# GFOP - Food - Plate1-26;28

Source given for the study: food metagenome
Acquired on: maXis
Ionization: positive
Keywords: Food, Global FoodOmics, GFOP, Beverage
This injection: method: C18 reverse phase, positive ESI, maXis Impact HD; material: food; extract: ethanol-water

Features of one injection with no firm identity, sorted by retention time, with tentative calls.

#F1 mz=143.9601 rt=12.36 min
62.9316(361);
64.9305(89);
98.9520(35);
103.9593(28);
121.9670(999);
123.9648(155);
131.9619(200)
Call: Likely inorganic or metal-containing ion.

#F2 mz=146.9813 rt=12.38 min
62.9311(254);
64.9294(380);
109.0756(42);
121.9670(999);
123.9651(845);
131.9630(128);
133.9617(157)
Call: Likely inorganic or metal-containing ion.

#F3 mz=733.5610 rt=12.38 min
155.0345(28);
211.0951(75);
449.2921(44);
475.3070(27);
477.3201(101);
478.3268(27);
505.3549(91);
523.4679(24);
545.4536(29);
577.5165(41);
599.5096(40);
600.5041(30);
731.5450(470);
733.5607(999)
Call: Tentative composition C42H78NaO8+.

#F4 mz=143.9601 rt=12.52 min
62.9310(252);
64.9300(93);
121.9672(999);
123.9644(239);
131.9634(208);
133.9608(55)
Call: Likely inorganic or metal-containing ion.

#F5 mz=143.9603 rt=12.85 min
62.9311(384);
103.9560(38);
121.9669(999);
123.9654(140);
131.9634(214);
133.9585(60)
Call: Likely inorganic or metal-containing ion.

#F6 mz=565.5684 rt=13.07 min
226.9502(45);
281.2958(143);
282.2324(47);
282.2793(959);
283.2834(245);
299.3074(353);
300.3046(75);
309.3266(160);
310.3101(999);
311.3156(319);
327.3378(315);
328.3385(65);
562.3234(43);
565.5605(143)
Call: Tentative composition C36H73N2O2+. This spectrum alone may not be enough to confirm it.

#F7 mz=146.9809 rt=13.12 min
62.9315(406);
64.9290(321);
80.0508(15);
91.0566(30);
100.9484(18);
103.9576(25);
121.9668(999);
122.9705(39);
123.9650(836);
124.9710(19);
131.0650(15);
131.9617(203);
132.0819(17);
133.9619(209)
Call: Likely inorganic or metal-containing ion.
